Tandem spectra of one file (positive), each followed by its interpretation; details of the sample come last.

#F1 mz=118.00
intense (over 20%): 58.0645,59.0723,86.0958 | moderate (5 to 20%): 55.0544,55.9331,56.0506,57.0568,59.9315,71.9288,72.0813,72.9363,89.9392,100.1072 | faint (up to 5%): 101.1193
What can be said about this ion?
Reads as inorganic or metal-containing ion. This scan alone may not settle the call. Retention time: 1.8 min.

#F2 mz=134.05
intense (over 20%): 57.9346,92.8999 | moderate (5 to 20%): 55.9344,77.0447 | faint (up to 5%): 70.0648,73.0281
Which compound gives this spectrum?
Reads as inorganic or metal-containing ion. Retention time: 1.8 min.

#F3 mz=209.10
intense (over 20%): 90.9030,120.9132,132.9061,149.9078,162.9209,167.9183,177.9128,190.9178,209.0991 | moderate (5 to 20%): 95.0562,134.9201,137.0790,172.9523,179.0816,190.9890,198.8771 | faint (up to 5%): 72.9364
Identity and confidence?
Reads as inorganic or metal-containing ion. Retention time: 1.8 min.

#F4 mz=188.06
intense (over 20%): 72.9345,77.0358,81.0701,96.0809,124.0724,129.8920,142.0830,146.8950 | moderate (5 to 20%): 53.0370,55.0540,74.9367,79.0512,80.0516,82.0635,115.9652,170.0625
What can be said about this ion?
Reads as inorganic or metal-containing ion. This scan alone may not settle the call. Retention time: 1.8 min.

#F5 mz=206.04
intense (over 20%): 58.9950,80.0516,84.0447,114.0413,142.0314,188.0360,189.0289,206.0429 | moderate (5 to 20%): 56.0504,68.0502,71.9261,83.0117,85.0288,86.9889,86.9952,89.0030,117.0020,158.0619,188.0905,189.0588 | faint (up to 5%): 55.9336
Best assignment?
Reads as inorganic or metal-containing ion. This scan alone may not settle the call. Retention time: 1.8 min.

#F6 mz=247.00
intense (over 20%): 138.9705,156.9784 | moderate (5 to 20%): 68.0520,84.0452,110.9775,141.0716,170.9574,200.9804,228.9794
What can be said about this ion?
Reads as inorganic or metal-containing ion. Retention time: 1.8 min.

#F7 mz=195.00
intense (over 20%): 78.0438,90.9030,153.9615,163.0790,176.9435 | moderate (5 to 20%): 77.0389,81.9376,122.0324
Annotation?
Reads as inorganic or metal-containing ion. This scan alone may not settle the call. Retention time: 1.8 min.

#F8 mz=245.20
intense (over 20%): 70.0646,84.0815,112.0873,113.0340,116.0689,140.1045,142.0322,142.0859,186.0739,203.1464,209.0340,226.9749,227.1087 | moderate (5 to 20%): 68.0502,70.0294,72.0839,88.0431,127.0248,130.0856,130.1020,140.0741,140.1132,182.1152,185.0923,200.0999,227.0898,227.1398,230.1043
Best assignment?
Reads as inorganic or metal-containing ion. This scan alone may not settle the call. Retention time: 1.8 min.

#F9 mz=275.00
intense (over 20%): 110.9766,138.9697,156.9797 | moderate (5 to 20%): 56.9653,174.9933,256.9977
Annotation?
Reads as inorganic or metal-containing ion. Retention time: 1.8 min.

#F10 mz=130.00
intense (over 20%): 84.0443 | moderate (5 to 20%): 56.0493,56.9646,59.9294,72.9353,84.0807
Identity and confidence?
Reads as inorganic or metal-containing ion. This scan alone may not settle the call. Retention time: 1.8 min.

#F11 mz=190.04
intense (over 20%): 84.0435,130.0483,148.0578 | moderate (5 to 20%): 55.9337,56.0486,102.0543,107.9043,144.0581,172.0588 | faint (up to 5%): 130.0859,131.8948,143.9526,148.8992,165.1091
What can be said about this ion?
Reads as inorganic or metal-containing ion. This scan alone may not settle the call. Retention time: 1.8 min.

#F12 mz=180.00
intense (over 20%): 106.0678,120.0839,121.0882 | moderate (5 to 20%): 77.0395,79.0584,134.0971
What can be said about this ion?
Reads as inorganic or metal-containing ion. This scan alone may not settle the call. Retention time: 1.8 min.

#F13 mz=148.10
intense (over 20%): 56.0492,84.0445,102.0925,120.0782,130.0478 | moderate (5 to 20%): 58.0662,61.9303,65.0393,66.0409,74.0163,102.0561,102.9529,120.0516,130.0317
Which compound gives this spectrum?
Reads as inorganic or metal-containing ion. This scan alone may not settle the call. Retention time: 1.8 min.

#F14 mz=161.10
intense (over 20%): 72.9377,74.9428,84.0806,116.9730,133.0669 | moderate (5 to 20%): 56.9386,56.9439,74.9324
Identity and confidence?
Reads as inorganic or metal-containing ion. This scan alone may not settle the call. Retention time: 1.8 min.

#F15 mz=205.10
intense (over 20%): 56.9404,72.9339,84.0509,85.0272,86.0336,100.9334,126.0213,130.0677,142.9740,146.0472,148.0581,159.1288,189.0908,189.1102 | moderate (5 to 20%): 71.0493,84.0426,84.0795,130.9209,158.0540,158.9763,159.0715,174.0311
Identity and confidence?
Reads as inorganic or metal-containing ion. This scan alone may not settle the call. Retention time: 1.8 min.

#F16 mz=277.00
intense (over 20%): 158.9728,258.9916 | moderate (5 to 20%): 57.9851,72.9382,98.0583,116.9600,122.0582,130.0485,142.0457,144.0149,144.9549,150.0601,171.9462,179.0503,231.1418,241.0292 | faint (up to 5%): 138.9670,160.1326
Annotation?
Reads as inorganic or metal-containing ion. This scan alone may not settle the call. Retention time: 1.8 min.

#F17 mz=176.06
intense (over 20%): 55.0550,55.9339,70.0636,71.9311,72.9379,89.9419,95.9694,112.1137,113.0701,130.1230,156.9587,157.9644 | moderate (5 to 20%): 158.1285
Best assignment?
Reads as inorganic or metal-containing ion. This scan alone may not settle the call. Retention time: 1.8 min.

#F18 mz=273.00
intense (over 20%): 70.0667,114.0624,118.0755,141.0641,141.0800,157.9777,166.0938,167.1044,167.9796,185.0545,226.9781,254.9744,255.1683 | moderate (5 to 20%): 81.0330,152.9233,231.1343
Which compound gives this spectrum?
Reads as inorganic or metal-containing ion. This scan alone may not settle the call. Retention time: 1.8 min.

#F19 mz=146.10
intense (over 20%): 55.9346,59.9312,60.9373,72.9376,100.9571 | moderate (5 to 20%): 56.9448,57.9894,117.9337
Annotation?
Reads as inorganic or metal-containing ion. Retention time: 1.8 min.

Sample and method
Sample origin: Mus musculus
MS platform: ABI Sciex 5600 TripleTOF
Study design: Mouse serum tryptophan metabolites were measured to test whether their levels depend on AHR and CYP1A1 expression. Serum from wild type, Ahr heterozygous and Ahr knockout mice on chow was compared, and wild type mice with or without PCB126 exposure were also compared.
Sample: treatment: none (chow diet); genotype: Ahr heterozygous (Ahr+/-); material: serum; chromatography: Reversed phase; ACQUITY UPLC BEH C18 (100 x 2.1mm,1.7um)
Study: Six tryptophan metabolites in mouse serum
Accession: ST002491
